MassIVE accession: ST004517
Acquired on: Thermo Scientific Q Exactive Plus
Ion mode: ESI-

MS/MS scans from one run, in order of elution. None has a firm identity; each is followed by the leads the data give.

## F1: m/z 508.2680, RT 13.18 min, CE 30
(508.2677,32) precursor | (421.2355,28) C20H38O7P- | (152.9957,100) C3H6O5P- | (140.0116,9) C2H7NO4P- | (78.9589,39) O3P-
Result: Likely the lipid LPS 17:1 (C23H44NO9P, [M-H]-). Confidence 0.87.

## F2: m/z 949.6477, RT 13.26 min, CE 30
(654.3846,10) | (653.3727,60) C31H57O14- | (569.8226,8) | (546.8760,7) | (539.9512,7)
(415.1476,20) | (397.1350,48) C15H25O12- | (295.2276,100) C18H31O3- | (277.2168,13) C18H29O2- | (255.2336,34) C16H31O2-
(248.1555,7) | (223.1704,22) C14H23O2- | (119.0351,7) C4H7O4- | (117.1495,7) | (107.9459,8)
(101.0241,12) C4H5O3- | (89.0245,11) C3H5O3- | (71.0138,11) C3H3O2-
Result: Best ion formula, uncertain: C50H93O16-. Confidence 0.51.

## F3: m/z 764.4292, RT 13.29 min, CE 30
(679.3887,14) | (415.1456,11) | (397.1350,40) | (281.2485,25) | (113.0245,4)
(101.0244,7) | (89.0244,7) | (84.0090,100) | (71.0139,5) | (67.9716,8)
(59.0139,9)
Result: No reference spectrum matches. No confident formula.

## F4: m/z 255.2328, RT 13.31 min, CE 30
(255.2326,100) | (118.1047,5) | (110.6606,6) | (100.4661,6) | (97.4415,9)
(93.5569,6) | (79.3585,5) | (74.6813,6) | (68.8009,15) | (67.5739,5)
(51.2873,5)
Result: Best ion formula, uncertain: C16H31O2-. A better scan would help confirm this.

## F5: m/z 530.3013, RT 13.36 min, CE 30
(530.3047,14) precursor | (481.3093,5) | (480.3108,61) | (280.2365,4) | (255.2599,5)
(255.2329,100) C16H31O2- | (224.0694,8) | (78.9588,7)
Result: Likely the lipid LPC 16:0 (C24H50NO7P, [M+Cl]-). Confidence 0.84.

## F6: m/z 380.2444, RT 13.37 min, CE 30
(274.3293,36) | (139.9093,36) | (84.0092,67) C3H2NO2- | (61.9883,100)
Result: Best ion formula, uncertain: C19H35NNaO5-. Another ion of the same compound would help confirm this. Confidence 0.71.

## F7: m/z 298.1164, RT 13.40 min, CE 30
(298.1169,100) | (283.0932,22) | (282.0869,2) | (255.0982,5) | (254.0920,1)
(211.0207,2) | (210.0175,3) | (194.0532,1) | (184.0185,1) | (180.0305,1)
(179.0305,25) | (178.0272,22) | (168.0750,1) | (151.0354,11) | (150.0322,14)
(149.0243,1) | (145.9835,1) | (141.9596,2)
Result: The ion is C18H17O4-. The selected precursor is its M+1 isotope peak.

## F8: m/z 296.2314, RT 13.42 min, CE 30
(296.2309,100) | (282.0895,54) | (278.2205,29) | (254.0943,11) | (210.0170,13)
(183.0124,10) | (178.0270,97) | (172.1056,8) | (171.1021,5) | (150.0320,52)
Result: The ion is C18H31O3-. The selected precursor is its M+1 isotope peak.

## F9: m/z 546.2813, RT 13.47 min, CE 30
(546.2811,12) precursor | (479.2965,6) | (478.2936,66) | (282.2516,8) | (281.2483,100) C18H33O2-
(196.0382,9) | (78.9590,5) O3P-
Result: Likely the lipid LPE 18:1 (C23H46NO7P, [M-H+HCOONa]-). Another ion of the same compound would help confirm this. Confidence 0.77.

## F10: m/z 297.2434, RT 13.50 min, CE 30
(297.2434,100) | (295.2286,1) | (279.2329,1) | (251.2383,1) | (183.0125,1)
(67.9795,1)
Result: The ion is C18H33O3-.

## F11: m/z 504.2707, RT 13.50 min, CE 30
(504.2694,14) precursor | (437.2870,10) | (436.2831,100) | (375.2317,4) C19H36O5P- | (239.2381,22) C16H31O-
(196.0379,28) | (140.0117,20) | (78.9590,36) O3P-
Result: Tentatively the lipid LPE O-16:1 (C21H44NO6P, [M-H+HCOONa]-). Another ion of the same compound would help confirm this. Confidence 0.63.

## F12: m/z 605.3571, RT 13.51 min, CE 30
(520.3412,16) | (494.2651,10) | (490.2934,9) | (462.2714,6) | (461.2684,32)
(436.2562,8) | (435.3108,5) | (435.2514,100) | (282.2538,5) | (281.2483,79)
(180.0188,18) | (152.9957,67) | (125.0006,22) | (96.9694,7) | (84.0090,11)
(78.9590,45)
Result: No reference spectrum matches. Tentative formulas, best first: C29H54N2O9P- (score 0.09, explains 90%).

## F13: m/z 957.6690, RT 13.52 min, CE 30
(437.2870,12) | (436.2832,100) C21H43NO6P- | (239.2391,10) C16H31O- | (196.0378,18) C5H11NO5P- | (140.0116,12) C2H7NO4P-
(78.9590,18) O3P-
Result: Tentatively the lipid LPC O-16:1 (C24H50NO6P, [2M-H]-). Another ion of the same compound would help confirm this. Confidence 0.57.

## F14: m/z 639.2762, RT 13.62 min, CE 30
(572.2920,11) | (571.2887,100) | (391.2263,4) | (315.0489,11) | (255.2330,53) C16H31O2-
(241.0119,25) | (152.9958,35) | (78.9589,8) O3P-
Result: Tentatively the lipid LPI 16:0 (C25H49O12P, [M-H+HCOONa]-). Another ion of the same compound would help confirm this. Confidence 0.61.

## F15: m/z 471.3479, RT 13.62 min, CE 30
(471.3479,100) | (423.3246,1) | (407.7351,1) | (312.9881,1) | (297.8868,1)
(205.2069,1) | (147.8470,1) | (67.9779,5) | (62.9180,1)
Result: The ion is C30H47O4-. A better scan would help confirm this.

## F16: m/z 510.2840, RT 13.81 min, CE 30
(510.2844,29) precursor | (423.2511,29) C20H40O7P- | (152.9957,100) C3H6O5P- | (78.9590,30) O3P- | (67.9383,7)
Result: Ion C23H45NO9P-, likely [M-H]- of C23H46NO9P; structure open. Class: Glycerophospholipids. Confidence 0.95.
Possible structures for C23H46NO9P [M-H]- (probability): CCCCCCCCCCCCCCCC(=O)OCC(O)COP(=O)(O)OC(C)C(N)C(=O)O (21%); CCCCCCCCCCCCCCCC(=O)OCC(O)COP(=O)(O)OCC(NC)C(=O)O (in silico) (5%); CCCCCCCCCCCCCC(C)C(=O)OCC(O)COP(=O)(O)OC(C)C(N)C(=O)O (4%); other (70%)

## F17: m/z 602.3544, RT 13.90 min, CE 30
(584.3350,4) | (281.2485,27) C18H33O2- | (169.0054,4) | (86.9966,4) | (84.0091,100) C3H2NO2-
Result: Best ion formula, uncertain: C30H52NO11-. Another ion of the same compound would help confirm this. Confidence 0.56.

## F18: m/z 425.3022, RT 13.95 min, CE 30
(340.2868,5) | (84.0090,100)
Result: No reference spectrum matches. Tentative formulas, best first: C23H41N2O5- (score 0.88, explains 70%). Top candidate: [M-H]- of C23H42N2O5. Assuming C23H41N2O5-: fragments: 340.2868 C20H38NO3-, 84.0090 C3H2NO2-.

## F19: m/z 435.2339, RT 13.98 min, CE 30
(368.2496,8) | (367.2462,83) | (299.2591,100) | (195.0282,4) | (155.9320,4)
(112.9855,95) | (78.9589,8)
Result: Best ion formula, uncertain: C21H38O7P-. The selected precursor is its M+2 isotope peak.

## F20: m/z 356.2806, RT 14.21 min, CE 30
(356.2809,88) precursor | (312.2536,68) C18H34NO3- | (294.2781,10) | (294.2438,36) C18H32NO2- | (273.0797,10)
(152.9785,12) | (108.9316,11) | (84.9906,26) | (74.0247,100) C2H4NO2-
Result: [M-H]- of C20H39NO4; probably Thr-C16:0, CCCCCCCCCCCCCCCC(=O)NC(C(=O)O)C(C)O or a near isomer. Class: Carboxylic acids and derivatives. Confidence 0.81.
Possible structures for C20H39NO4 [M-H]- (probability): Thr-C16:0, CCCCCCCCCCCCCCCC(=O)NC(C(=O)O)C(C)O (81%); other (19%)

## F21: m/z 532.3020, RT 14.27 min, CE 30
(532.3037,12) precursor | (465.3179,9) | (464.3141,100) | (267.2693,16) C18H35O- | (196.0377,29)
(140.0117,15) | (78.9590,29) O3P- | (67.9441,6) | (67.9393,5)
Result: Likely the lipid LPE O-18:1 (C23H48NO6P, [M-H+HCOONa]-). Another ion of the same compound would help confirm this. Confidence 0.71.

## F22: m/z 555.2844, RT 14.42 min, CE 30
(555.2845,100) precursor | (472.1269,2) | (299.0463,4) | (255.2334,2) C16H31O2- | (225.0074,15) C6H9O7S-
(206.9973,3) C6H7O6S- | (164.9863,8) C4H5O5S- | (152.9855,4) C3H5O5S- | (148.9907,3) C4H5O4S- | (125.0241,3) C6H5O3-
(94.9803,4) CH3O3S- | (87.0082,3) C3H3O3- | (80.9651,26) HO3S- | (76.0530,2) | (71.0135,2) C3H3O2-
Result: Tentatively the lipid SQMG 16:0 (C25H48O11S, [M-H]-). Confidence 0.60.

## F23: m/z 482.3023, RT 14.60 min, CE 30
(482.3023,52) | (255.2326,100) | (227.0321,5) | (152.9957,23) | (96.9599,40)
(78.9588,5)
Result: Ion C27H45O5S-, likely [M-H]- of C27H46O5S; structure open. Class: Steroids and steroid derivatives. The selected precursor is its M+1 isotope peak. Confidence 0.74.

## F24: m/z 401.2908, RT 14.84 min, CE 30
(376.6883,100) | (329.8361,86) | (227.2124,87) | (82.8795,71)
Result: Best ion formula, uncertain: C22H41O6-. Much of the strong signal is not assigned to this ion.

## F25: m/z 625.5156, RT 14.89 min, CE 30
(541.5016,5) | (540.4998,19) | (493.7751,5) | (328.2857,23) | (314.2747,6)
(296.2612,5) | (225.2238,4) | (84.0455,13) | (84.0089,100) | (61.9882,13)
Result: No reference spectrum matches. No confident formula.
